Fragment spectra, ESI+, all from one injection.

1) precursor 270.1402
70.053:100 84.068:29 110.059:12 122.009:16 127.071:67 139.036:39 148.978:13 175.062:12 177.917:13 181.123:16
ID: No confident formula. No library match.

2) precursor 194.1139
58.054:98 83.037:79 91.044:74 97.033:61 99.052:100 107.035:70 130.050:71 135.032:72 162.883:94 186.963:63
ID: No confident formula. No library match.

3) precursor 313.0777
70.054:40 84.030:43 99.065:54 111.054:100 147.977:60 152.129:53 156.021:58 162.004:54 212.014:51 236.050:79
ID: Small ions: 99.065 C3H7N4+. No confident formula. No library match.

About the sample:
Species: Homo sapiens
Mass spectrometer: 6545 Q-TOF LC/MS
Study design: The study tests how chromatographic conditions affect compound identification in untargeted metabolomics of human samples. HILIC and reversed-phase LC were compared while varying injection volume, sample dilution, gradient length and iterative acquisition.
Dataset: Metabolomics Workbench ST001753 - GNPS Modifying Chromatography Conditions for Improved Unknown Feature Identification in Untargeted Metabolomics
Tags: GNPS
